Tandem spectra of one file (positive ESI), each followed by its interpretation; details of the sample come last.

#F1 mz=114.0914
114.091/100 <C6H12NO+ precursor>;69.985/9;69.071/9 <C5H9+ (CH3NO lost)>;79.055/6 <C6H7+ (H2O + NH3 lost)>;96.082/5 <C6H10N+ (H2O lost)>;
72.938/5;97.065/5 <C6H9O+ (NH3 lost)>;82.030/5;90.948/3;68.050/2 <C4H6N+ (C2H6O lost)>;
92.046/1
Call: Likely formula C6H11NO ([M+H]+, ion C6H12NO+). Confidence 0.74. Eluted at 11.8 min. Energy setting: 30.
Candidates, with the chance of each: Caprolactam, OC1=NCCCCC1 as [M+H]+, p=0.30; Aminocaproic acid, NCCCCCC(=O)O as [M+H-H2O]+, p=0.09; Cyclohexanone oxime, ON=C1CCCCC1 as [M+H]+, p=0.04; not listed, p=0.57

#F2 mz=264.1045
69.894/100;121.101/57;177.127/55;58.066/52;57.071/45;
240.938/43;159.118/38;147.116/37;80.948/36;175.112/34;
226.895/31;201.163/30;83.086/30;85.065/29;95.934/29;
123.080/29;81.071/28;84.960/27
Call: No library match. No formula scored well. Small ions: 159.118 C12H15+, 123.080 C8H11O+, 121.101 C9H13+, 85.065 C5H9O+, 83.086 C6H11+. Eluted at 11.8 min. Energy setting: 30.

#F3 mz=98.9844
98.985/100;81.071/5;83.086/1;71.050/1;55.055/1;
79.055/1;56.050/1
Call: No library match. No formula scored well. Eluted at 11.9 min. Energy setting: 30.

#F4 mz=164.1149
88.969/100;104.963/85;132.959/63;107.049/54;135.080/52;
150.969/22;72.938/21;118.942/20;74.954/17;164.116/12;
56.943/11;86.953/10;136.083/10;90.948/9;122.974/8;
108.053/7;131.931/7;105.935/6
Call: The ion is C11H15O+. The selected precursor is its M+1 isotope peak. Eluted at 12.0 min. Energy setting: 30.

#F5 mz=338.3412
97.102/100 <C7H13+>;324.893/88;83.086/83 <C6H11+>;57.071/76 <C4H9+>;323.896/71;
95.086/67 <C7H11+>;81.071/61 <C6H9+>;338.344/60 <C22H44NO+ precursor>;69.071/50 <C5H9+>;135.118/46 <C10H15+>;
111.117/42 <C8H15+>;85.102/38 <C6H13+>;71.962/36;264.876/34;71.086/32 <C5H11+>;
303.304/32;139.113/30 <C9H15O+>;67.055/28 <C5H7+>
Call: Tentatively the lipid FA 22:1 amide (C22H43NO, [M+H]+). Confidence 0.64. Eluted at 12.0 min. Energy setting: 30.

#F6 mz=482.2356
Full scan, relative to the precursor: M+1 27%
482.238/100 <C26H30F2N5O2+ precursor>;375.164/45;393.177/23 <C22H21F2N5+•>;318.102/8;91.055/4;
376.165/4;336.118/3;370.137/3 <C20H18F2N3O2+>;425.183/3;407.191/2 <C23H24FN4O2+ (C3H6FN lost)>;
394.177/2;462.233/1;84.081/1;355.154/1;464.228/1;
319.106/1;374.147/1;465.216/1
Call: Tentative composition C26H30F2N5O2+. Confidence 0.61. Eluted at 12.0 min. Energy setting: 30.
Candidates for C26H29F2N5O2 [M+H]+, with the chance of each: CC1CN(c2c(F)c(N)c3c(=O)c(C(=O)NCc4ccccc4)cn(C4CC4)c3c2F)CC(C)N1 (in silico), p=0.16; not listed, p=0.84

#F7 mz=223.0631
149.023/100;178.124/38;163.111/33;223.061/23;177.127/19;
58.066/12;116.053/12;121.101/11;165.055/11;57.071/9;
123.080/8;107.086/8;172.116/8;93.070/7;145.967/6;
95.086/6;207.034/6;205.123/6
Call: Likely calcium adduct ion: CaC5H16N4OCl+. Confidence 0.59. Eluted at 12.0 min. Energy setting: 30.

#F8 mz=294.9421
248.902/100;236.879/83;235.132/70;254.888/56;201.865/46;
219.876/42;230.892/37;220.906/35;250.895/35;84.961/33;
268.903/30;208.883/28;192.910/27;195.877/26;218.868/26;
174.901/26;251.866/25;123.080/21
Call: Reads as inorganic or metal-containing ion. Confidence 0.80. Eluted at 12.0 min. Energy setting: 30.

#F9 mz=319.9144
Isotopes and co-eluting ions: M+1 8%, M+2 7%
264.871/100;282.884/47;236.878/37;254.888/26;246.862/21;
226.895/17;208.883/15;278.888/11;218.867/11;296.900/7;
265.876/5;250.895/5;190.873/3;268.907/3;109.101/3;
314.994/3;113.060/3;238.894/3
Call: Reads as inorganic or metal-containing ion. Confidence 0.80. Eluted at 12.2 min. Energy setting: 30.

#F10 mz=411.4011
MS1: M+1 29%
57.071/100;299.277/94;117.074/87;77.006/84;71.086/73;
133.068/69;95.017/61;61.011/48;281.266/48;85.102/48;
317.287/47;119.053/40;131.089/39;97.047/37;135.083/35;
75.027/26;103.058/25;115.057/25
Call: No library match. No formula scored well. Small ions: 85.102 C6H13+, 71.086 C5H11+. Eluted at 12.3 min. Energy setting: 30.

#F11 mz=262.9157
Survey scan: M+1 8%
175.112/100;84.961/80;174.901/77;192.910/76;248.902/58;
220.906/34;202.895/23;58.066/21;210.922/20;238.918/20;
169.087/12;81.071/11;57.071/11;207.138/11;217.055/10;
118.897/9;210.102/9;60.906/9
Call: Reads as inorganic or metal-containing ion. Confidence 0.80. Eluted at 12.4 min. Energy setting: 30.

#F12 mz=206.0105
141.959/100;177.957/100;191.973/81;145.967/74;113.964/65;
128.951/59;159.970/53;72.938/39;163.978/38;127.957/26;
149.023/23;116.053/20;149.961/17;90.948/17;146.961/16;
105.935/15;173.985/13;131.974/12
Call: Reads as inorganic or metal-containing ion. Confidence 0.80. Eluted at 12.4 min. Energy setting: 30.

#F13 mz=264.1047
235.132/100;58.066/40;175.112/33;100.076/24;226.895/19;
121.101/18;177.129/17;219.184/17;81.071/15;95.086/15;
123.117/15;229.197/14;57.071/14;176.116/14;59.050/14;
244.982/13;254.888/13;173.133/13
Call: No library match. No formula scored well. Small ions: 173.133 C13H17+, 121.101 C9H13+, 100.076 C5H10NO+, 95.086 C7H11+. Eluted at 12.4 min. Energy setting: 30.

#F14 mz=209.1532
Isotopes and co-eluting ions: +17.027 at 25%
149.132/100;164.107/80;133.101/74 <C10H13+ (C3H8O2 lost)>;107.086/66 <C8H11+>;135.118/64 <C10H15+ (C3H6O2 lost)>;
104.963/64;191.144/50 <C13H19O+ (H2O lost)>;121.101/47 <C9H13+ (C4H8O2 lost)>;58.066/44;95.086/38 <C7H11+>;
83.086/36 <C6H11+>;84.961/36;163.964/35;151.112/29 <C10H15O+ (C3H6O lost)>;145.955/28;
59.050/26 <C3H7O+>;123.118/26 <C9H15+ (C4H6O2 lost)>;71.050/25 <C4H7O+>
Call: Likely formula C13H20O2 ([M+H]+, ion C13H21O2+). Confidence 0.91. Eluted at 12.5 min. Energy setting: 30.

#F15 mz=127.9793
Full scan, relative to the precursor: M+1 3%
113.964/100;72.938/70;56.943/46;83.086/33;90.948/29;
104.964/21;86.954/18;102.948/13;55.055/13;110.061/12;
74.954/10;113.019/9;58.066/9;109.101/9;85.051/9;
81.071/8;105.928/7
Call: Reads as inorganic or metal-containing ion. Confidence 0.80. Eluted at 12.5 min. Energy setting: 30.

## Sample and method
Source: Homo sapiens
Mass spectrometer: Agilent 6545 QTOF
Run details: material: breast cancer cells; genotype: control (empty vector); strain: MDA-MB-231; extract: 80% methanol; chromatography: Reversed phase; Agilent InfityLab Poroshell 120 SB-C18 (100 x 2.1mm, 2.7um)
Project: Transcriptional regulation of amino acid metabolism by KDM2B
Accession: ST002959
